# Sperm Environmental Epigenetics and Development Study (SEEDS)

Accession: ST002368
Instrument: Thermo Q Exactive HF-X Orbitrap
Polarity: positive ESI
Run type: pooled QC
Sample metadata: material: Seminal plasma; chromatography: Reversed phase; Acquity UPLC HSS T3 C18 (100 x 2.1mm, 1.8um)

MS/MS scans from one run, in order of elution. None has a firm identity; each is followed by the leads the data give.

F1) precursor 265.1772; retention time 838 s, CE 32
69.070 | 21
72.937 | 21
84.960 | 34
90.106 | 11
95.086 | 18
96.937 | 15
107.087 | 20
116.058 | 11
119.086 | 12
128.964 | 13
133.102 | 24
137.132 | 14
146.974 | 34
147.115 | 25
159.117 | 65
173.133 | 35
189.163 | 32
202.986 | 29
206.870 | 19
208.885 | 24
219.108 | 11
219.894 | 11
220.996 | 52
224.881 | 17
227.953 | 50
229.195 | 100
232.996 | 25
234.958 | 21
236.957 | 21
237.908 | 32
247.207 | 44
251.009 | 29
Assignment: Low-mass fragments fit 95.086 C7H11+, 69.070 C5H9+. The spectrum may be mixed.

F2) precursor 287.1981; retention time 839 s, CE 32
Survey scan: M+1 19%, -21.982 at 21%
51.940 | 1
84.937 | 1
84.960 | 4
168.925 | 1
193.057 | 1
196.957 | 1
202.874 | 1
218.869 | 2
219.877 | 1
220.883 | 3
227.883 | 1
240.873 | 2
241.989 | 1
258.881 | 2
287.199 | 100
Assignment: Likely inorganic or metal-containing ion.

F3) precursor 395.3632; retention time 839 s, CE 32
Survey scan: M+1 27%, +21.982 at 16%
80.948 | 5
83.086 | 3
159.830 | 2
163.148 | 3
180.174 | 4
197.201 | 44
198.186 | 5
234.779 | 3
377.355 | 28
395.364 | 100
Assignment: The ion is C24H47N2O2+. A better scan would help confirm this.
Peak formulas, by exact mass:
  395.364 C24H47N2O2+ (precursor)
  198.186 C12H24NO+
  197.201 C12H25N2+
  163.148 C12H19+
  83.086 C6H11+

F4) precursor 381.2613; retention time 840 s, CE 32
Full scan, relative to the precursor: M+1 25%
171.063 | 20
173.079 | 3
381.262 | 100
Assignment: C20H38NaO5+; most likely C20H38O5 as [M+Na]+. No structure assigned. A better scan would help confirm this.
Peak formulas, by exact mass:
  381.262 C20H38NaO5+ (precursor)
  173.079 C6H14NaO4+
  171.063 C6H12NaO4+

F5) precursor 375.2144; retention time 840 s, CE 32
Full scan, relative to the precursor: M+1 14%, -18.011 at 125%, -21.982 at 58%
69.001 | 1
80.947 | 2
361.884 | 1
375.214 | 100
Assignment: Ion formula probably C20H32NaO5+.

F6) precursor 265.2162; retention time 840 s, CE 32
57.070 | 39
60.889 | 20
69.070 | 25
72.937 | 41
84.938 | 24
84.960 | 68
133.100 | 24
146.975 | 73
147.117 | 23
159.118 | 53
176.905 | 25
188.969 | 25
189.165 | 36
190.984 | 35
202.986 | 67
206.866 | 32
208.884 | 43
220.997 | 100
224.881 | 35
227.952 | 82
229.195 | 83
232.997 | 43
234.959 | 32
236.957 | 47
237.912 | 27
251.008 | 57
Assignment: Precursor loses 2 H2O to 229.195. Low-mass fragments fit 147.117 C11H15+, 69.070 C5H9+, 57.070 C4H9+. The spectrum may be mixed.

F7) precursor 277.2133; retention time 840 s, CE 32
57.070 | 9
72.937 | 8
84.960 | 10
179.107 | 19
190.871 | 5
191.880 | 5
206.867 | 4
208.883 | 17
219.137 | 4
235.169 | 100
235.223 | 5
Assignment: Ion formula probably C18H29O2+. The spectrum may be mixed.
Peak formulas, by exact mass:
  235.169 C15H23O2+ (C3H6 lost)
  179.107 C11H15O2+ (C7H14 lost)
  57.070 C4H9+

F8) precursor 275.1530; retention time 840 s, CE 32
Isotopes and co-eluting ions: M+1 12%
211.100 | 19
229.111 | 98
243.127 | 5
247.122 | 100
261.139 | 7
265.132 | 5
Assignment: Likely metal adduct ion.

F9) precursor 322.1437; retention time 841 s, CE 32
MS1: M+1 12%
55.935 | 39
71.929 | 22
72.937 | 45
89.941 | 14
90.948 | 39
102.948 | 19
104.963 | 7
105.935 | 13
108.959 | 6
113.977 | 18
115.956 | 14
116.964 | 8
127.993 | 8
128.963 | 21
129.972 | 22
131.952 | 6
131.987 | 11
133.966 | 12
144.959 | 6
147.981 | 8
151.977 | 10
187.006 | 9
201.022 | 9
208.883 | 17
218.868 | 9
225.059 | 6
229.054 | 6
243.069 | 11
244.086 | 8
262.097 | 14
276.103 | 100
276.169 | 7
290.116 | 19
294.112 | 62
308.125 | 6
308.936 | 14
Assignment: Ion formula probably C20H20NO3+. Some main peaks are unassigned, so the spectrum may be mixed.

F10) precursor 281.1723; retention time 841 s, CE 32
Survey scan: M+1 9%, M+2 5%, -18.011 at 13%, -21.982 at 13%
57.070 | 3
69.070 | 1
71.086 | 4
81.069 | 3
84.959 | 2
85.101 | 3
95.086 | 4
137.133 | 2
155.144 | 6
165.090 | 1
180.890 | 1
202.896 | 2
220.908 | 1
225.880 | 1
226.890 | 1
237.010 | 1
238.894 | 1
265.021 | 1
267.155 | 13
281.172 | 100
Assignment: C14H26NaO4+; most likely C14H26O4 as [M+Na]+. No structure assigned. Another ion of the same compound would help confirm this.
Peak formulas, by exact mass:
  281.172 C14H26NaO4+ (precursor)
  155.144 C10H19O+
  137.133 C10H17+
  95.086 C7H11+
  85.101 C6H13+
  81.069 C6H9+
  71.086 C5H11+
  69.070 C5H9+
  57.070 C4H9+

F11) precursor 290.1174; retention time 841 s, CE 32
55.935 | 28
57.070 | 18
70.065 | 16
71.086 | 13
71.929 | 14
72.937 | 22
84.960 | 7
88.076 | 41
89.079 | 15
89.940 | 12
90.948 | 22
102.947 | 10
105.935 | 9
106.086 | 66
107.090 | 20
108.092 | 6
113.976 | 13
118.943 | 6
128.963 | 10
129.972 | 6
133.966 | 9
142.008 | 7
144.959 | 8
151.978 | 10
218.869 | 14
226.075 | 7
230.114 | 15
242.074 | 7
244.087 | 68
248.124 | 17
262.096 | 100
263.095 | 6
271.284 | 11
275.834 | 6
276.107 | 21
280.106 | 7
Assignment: Likely iron adduct ion: FeC12H26O4+. The spectrum may be mixed.

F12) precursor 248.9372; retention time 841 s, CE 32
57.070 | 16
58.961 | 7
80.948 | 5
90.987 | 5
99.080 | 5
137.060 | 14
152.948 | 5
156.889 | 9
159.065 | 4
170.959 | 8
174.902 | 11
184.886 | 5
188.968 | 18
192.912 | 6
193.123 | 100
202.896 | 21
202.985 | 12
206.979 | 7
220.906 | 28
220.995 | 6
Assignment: Likely inorganic or metal-containing ion. The spectrum may be mixed.

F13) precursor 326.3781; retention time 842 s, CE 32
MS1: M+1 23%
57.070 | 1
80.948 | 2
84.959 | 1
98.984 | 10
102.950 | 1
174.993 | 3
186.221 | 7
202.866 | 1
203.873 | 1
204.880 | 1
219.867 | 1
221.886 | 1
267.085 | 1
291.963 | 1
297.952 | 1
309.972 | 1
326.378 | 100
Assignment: The ion is C22H48N+.

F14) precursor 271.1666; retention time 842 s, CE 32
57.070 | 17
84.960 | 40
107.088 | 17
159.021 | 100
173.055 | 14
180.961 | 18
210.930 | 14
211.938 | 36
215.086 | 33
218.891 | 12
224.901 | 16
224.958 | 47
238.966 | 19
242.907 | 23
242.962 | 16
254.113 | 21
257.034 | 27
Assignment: Ion formula probably C16H24NaO2+. Another ion of the same compound would help confirm this. Some main peaks are unassigned, so the spectrum may be mixed. The spectrum may be mixed.

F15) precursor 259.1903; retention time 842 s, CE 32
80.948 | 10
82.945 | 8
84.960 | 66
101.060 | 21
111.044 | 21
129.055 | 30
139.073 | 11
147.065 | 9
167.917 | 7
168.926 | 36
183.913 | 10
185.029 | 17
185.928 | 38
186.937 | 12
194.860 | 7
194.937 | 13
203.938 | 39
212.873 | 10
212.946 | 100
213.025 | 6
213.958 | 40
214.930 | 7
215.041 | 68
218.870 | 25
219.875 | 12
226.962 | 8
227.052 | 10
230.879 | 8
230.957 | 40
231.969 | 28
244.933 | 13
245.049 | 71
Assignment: C14H27O4+; most likely C14H26O4 as [M+H]+. No structure assigned. Some main peaks are unassigned, so the spectrum may be mixed. The spectrum may be mixed.

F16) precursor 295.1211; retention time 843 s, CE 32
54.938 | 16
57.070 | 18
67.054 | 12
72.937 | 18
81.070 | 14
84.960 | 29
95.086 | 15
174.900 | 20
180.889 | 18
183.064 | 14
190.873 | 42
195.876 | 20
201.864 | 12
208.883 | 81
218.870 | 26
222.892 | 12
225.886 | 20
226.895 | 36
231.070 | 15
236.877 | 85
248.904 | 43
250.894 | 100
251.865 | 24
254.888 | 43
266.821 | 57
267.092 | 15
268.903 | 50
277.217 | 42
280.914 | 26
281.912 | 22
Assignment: Low-mass fragments fit 95.086 C7H11+, 81.070 C6H9+, 67.054 C5H7+, 57.070 C4H9+. The spectrum may be mixed.
